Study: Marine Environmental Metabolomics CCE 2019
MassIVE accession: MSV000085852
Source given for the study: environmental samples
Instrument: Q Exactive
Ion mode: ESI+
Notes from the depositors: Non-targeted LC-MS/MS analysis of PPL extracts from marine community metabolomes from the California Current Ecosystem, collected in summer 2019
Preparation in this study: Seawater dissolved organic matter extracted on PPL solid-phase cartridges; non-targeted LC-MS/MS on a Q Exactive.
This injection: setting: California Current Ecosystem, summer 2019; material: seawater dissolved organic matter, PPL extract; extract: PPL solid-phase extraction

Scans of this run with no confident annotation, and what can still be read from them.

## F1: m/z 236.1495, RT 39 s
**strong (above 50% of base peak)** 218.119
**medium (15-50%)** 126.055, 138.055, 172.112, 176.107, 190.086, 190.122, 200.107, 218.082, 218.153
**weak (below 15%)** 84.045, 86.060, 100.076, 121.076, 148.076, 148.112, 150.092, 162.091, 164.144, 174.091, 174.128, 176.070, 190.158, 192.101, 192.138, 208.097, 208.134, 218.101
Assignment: Fragments with one fitting formula: 121.076 C7H9N2+, 100.076 C5H10NO+, 86.060 C4H8NO+. No formula scored well. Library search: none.

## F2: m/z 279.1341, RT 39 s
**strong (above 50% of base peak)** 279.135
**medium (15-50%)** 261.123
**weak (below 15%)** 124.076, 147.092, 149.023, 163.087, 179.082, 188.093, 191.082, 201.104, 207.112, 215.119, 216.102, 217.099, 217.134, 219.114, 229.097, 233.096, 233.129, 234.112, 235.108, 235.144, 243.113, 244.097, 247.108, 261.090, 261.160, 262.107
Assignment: Ion formula C14H19N2O4+; adduct and structure open. Estimated probability 0.99.
Assigned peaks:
- 279.135 precursor
- 247.108 C13H15N2O3+ (loss of CH4O)
- 244.097 C14H14NO3+ (loss of H2O + NH3)
- 243.113 C14H15N2O2+ (loss of 2 H2O)
- 235.108 C12H15N2O3+ (loss of C2H4O)
- 234.112 C13H16NO3+ (loss of CH3NO)
- 233.129 C13H17N2O2+ (loss of CH2O2)
- 229.097 C13H13N2O2+ (loss of CH6O2)
- 219.114 C12H15N2O2+ (loss of C2H4O2)
- 217.134 C13H17N2O+ (loss of CH2O3)
- 217.099 C12H13N2O2+ (loss of C2H6O2)
- 216.102 C13H14NO2+ (loss of CH5NO2)
- 215.119 C13H15N2O+ (loss of CH2O2 + H2O)
- 201.104 C12H13N2O+ (loss of C2H6O3)
- 191.082 C10H11N2O2+ (loss of C4H8O2)
- 179.082 C9H11N2O2+
- 163.087 C9H11N2O+
- 147.092 C9H11N2+

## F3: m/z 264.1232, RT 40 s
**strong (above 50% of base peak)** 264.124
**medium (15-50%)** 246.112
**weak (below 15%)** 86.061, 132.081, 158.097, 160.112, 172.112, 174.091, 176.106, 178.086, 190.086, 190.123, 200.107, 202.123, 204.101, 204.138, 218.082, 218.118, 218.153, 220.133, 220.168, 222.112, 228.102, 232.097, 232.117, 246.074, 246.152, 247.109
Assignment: Ion formula C14H18NO4+; adduct and structure open. A better scan would help confirm this.

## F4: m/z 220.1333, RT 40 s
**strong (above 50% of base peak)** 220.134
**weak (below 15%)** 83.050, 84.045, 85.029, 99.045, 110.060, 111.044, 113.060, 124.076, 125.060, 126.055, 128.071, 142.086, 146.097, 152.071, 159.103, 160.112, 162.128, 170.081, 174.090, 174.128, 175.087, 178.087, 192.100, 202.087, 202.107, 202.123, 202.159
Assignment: Likely formula C13H17NO2 ([M+H]+, ion C13H18NO2+). Estimated probability 0.76.
Assigned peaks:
- 220.134 precursor
- 202.123 C13H16NO+ (loss of H2O)
- 178.087 C10H12NO2+ (loss of C3H6)
- 174.128 C12H16N+ (loss of CH2O2)
- 162.128 C11H16N+ (loss of C2H2O2)
- 160.112 C11H14N+ (loss of C2H4O2)
- 152.071 C8H10NO2+ (loss of C5H8)
- 146.097 C10H12N+ (loss of C3H6O2)
- 142.086 C7H12NO2+ (loss of C6H6)
- 128.071 C6H10NO2+ (loss of C7H8)
- 126.055 C6H8NO2+ (loss of C7H10)
- 125.060 C7H9O2+ (loss of C6H9N)
- 124.076 C7H10NO+ (loss of C6H8O)
- 113.060 C6H9O2+
- 111.044 C6H7O2+
- 110.060 C6H8NO+
- 99.045 C5H7O2+
- 85.029 C4H5O2+
- 84.045 C4H6NO+
- 83.050 C5H7O+

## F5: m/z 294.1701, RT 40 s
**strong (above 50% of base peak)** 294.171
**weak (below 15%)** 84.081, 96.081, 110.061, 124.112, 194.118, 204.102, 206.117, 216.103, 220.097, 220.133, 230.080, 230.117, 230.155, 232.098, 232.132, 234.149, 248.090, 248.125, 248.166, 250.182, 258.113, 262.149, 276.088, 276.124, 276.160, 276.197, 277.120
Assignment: Best ion formula, uncertain: C16H24NO4+. Estimated probability 0.66.
Assigned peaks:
- 294.171 precursor
- 276.160 C16H22NO3+ (loss of H2O)
- 248.166 C15H22NO2+ (loss of CH2O2)
- 234.149 C14H20NO2+ (loss of C2H4O2)
- 232.098 C13H14NO3+ (loss of C3H10O)
- 230.155 C15H20NO+ (loss of CH2O2 + H2O)
- 220.133 C13H18NO2+ (loss of C3H6O2)
- 220.097 C12H14NO3+ (loss of C4H10O)
- 216.103 C13H14NO2+ (loss of C3H10O2)
- 204.102 C12H14NO2+ (loss of C4H10O2)
- 194.118 C11H16NO2+
- 124.112 C8H14N+
- 110.061 C6H8NO+
- 96.081 C6H10N+
- 84.081 C5H10N+

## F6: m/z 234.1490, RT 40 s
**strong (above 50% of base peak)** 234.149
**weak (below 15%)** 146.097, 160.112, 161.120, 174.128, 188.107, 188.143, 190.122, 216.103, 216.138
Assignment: Ion formula C14H20NO2+; adduct and structure open. Estimated probability 0.93.
Assigned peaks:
- 234.149 precursor
- 216.138 C14H18NO+ (loss of H2O)
- 190.122 C12H16NO+ (loss of C2H4O)
- 188.143 C13H18N+ (loss of CH2O2)
- 188.107 C12H14NO+ (loss of C2H6O)
- 174.128 C12H16N+ (loss of C2H4O2)
- 161.120 C11H15N+•
- 160.112 C11H14N+ (loss of C3H6O2)
- 146.097 C10H12N+ (loss of C4H8O2)

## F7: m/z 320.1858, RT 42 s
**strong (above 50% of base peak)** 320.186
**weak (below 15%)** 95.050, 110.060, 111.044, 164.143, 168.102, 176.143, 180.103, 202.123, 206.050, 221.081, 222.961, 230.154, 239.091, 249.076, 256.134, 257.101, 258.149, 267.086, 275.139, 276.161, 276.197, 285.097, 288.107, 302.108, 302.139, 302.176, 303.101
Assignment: Best ion formula, uncertain: C18H26NO4+. Estimated probability 0.85.
Assigned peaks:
- 320.186 precursor
- 302.176 C18H24NO3+ (loss of H2O)
- 276.197 C17H26NO2+ (loss of CO2)
- 276.161 C16H22NO3+ (loss of C2H4O)
- 258.149 C16H20NO2+ (loss of C2H6O2)
- 256.134 C16H18NO2+ (loss of C2H8O2)
- 230.154 C15H20NO+ (loss of C3H6O3)
- 221.081 C12H13O4+ (loss of C6H13N)
- 202.123 C13H16NO+
- 180.103 C10H14NO2+
- 176.143 C12H18N+
- 168.102 C9H14NO2+
- 164.143 C11H18N+
- 111.044 C6H7O2+
- 110.060 C6H8NO+
- 95.050 C6H7O+

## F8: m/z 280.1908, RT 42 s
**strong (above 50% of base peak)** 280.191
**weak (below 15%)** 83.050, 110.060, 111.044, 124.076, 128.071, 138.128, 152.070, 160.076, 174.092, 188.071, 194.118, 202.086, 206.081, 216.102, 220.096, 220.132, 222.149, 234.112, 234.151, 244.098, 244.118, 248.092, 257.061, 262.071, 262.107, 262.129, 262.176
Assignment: Ion formula C16H26NO3+; adduct and structure open. This ion alone may not settle the call.

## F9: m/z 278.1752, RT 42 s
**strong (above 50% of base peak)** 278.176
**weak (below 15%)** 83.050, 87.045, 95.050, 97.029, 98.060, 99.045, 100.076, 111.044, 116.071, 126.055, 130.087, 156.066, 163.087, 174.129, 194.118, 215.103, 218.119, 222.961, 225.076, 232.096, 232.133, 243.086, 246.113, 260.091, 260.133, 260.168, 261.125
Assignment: Best ion formula, uncertain: C16H24NO3+. Estimated probability 0.86.
Assigned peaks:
- 278.176 precursor
- 218.119 C13H16NO2+ (loss of C3H8O)
- 194.118 C11H16NO2+ (loss of C5H8O)
- 174.129 C12H16N+
- 156.066 C7H10NO3+
- 130.087 C6H12NO2+
- 126.055 C6H8NO2+
- 116.071 C5H10NO2+
- 111.044 C6H7O2+
- 100.076 C5H10NO+
- 99.045 C5H7O2+
- 98.060 C5H8NO+
- 97.029 C5H5O2+
- 95.050 C6H7O+
- 87.045 C4H7O2+
- 83.050 C5H7O+

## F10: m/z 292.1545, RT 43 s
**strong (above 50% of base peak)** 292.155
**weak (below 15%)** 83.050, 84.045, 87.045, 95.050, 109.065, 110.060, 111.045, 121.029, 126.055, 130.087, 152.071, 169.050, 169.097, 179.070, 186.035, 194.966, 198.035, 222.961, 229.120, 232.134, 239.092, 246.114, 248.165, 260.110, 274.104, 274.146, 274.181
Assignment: Best ion formula, uncertain: C16H22NO4+. Estimated probability 0.66.
Assigned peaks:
- 292.155 precursor
- 248.165 C15H22NO2+ (loss of CO2)
- 246.114 C14H16NO3+ (loss of C2H6O)
- 232.134 C14H18NO2+ (loss of C2H4O2)
- 179.070 C10H11O3+
- 169.050 C8H9O4+
- 152.071 C8H10NO2+
- 130.087 C6H12NO2+
- 126.055 C6H8NO2+
- 121.029 C7H5O2+
- 111.045 C6H7O2+
- 110.060 C6H8NO+
- 109.065 C7H9O+
- 95.050 C6H7O+
- 87.045 C4H7O2+
- 84.045 C4H6NO+
- 83.050 C5H7O+

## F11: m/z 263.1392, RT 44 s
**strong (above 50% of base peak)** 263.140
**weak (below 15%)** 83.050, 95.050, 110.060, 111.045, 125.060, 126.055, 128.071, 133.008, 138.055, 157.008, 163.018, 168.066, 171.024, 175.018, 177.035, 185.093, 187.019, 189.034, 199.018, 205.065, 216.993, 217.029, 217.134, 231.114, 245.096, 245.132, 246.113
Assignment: Ion formula C14H19N2O3+; adduct and structure open. A better scan would help confirm this.

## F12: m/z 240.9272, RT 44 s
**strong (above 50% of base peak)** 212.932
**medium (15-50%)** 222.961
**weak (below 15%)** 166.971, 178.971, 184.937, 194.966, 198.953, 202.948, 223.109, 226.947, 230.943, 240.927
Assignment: Reads as inorganic or metal-containing ion. Estimated probability 0.80.

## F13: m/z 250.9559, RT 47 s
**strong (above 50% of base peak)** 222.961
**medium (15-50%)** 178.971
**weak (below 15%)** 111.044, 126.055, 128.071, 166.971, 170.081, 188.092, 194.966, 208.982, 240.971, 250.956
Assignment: Reads as inorganic or metal-containing ion. Estimated probability 0.80.

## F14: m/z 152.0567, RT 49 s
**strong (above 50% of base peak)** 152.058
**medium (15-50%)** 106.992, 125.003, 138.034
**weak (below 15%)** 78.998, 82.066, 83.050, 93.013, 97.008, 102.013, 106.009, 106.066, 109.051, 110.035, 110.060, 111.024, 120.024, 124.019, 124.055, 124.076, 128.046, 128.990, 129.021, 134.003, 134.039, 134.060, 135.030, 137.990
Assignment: Ion formula C5H6N5O+; adduct and structure open. A better scan would help confirm this. Some main peaks are unassigned, so the spectrum may be mixed.

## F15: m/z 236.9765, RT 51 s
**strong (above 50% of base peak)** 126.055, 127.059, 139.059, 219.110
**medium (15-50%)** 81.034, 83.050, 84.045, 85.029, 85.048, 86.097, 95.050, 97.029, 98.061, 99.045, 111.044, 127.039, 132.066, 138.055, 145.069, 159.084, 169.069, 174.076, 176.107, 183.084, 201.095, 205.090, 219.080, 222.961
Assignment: Reads as inorganic or metal-containing ion. A better scan would help confirm this. Estimated probability 0.78.

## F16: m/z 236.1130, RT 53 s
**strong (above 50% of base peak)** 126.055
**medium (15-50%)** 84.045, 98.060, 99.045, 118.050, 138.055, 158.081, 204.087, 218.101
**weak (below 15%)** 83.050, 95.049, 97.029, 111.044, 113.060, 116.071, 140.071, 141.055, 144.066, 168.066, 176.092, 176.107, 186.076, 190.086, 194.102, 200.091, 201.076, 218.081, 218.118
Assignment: [M+H]+ of C9H17NO6; probably Methyl 2-acetamido-2-deoxy-glucopyranoside, COC1OC(CO)C(O)C(O)C1NC(C)=O or a near isomer. Class: Organooxygen compounds. Estimated probability 0.74.
Assigned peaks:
- 204.087 C8H14NO5+ (loss of CH4O)
- 201.076 C9H13O5+ (loss of H2O + NH3)
- 194.102 C7H16NO5+ (loss of C2H2O)
- 186.076 C8H12NO4+ (loss of CH6O2)
- 176.092 C7H14NO4+ (loss of C2H4O2)
- 168.066 C8H10NO3+ (loss of CH8O3)
- 158.081 C7H12NO3+ (loss of C2H6O3)
- 144.066 C6H10NO3+ (loss of C3H8O3)
- 141.055 C7H9O3+ (loss of C2H9NO3)
- 140.071 C7H10NO2+ (loss of C2H8O4)
- 138.055 C7H8NO2+ (loss of C2H10O4)
- 126.055 C6H8NO2+
- 118.050 C4H8NO3+
- 116.071 C5H10NO2+
- 113.060 C6H9O2+
- 111.044 C6H7O2+
- 99.045 C5H7O2+
- 98.060 C5H8NO+
- 97.029 C5H5O2+
- 95.049 C6H7O+
- 84.045 C4H6NO+
- 83.050 C5H7O+

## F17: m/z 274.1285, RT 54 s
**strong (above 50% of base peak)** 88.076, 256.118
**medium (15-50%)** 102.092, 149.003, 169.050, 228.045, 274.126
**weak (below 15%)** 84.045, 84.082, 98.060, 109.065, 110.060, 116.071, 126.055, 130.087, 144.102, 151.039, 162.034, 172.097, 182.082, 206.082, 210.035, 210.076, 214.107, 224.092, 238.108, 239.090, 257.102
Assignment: Likely formula C12H19NO6 ([M+H]+, ion C12H20NO6+). Estimated probability 0.81.
Assigned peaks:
- 256.118 C12H18NO5+ (loss of H2O)
- 238.108 C12H16NO4+ (loss of 2 H2O)
- 224.092 C11H14NO4+ (loss of CH6O2)
- 214.107 C10H16NO4+ (loss of C2H4O2)
- 210.076 C10H12NO4+ (loss of C2H8O2)
- 206.082 C11H12NO3+ (loss of CH8O3)
- 182.082 C9H12NO3+ (loss of C3H8O3)
- 172.097 C8H14NO3+
- 169.050 C8H9O4+
- 144.102 C7H14NO2+
- 130.087 C6H12NO2+
- 126.055 C6H8NO2+
- 116.071 C5H10NO2+
- 110.060 C6H8NO+
- 109.065 C7H9O+
- 102.092 C5H12NO+
- 98.060 C5H8NO+
- 88.076 C4H10NO+
- 84.082 C5H10N+
- 84.045 C4H6NO+

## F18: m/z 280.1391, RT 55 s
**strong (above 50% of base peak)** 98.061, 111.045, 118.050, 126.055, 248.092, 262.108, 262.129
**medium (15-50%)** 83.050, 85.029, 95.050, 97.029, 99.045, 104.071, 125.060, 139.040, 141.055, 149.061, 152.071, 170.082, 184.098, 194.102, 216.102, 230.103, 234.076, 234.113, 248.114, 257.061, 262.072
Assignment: Best ion formula, uncertain: C11H22NO7+. A better scan would help confirm this. Estimated probability 0.82.
Possible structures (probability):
- COC1OC(C)C(NC(=O)C(O)CCO)C(O)C1O as [M+H]+ 27%
- COC1C(O)OC(C)C(NC(=O)C(O)CCO)C1O as [M+H]+ 3%
- COC(=O)C=CCC1OC(CO)C(O)C(O)C1O as [M+NH4]+ 3%
- something else 67%
Assigned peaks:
- 262.129 C11H20NO6+ (loss of H2O)
- 248.114 C10H18NO6+ (loss of CH4O)
- 230.103 C10H16NO5+ (loss of CH6O2)
- 194.102 C7H16NO5+ (loss of C4H6O2)
- 184.098 C9H14NO3+ (loss of C2H8O4)
- 170.082 C8H12NO3+
- 152.071 C8H10NO2+
- 149.061 C9H9O2+
- 141.055 C7H9O3+
- 139.040 C7H7O3+
- 126.055 C6H8NO2+
- 125.060 C7H9O2+
- 118.050 C4H8NO3+
- 111.045 C6H7O2+
- 104.071 C4H10NO2+
- 99.045 C5H7O2+
- 98.061 C5H8NO+
- 97.029 C5H5O2+
- 95.050 C6H7O+
- 85.029 C4H5O2+
- 83.050 C5H7O+

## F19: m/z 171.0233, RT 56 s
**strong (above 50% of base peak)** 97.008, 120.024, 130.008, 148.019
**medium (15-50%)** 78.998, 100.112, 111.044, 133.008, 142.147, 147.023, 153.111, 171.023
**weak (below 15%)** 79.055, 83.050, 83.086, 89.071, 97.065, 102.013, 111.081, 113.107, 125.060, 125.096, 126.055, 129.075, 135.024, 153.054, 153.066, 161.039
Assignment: Fragments with one fitting formula: 111.044 C6H7O2+, 83.050 C5H7O+, 79.055 C6H7+. No formula scored well. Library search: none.
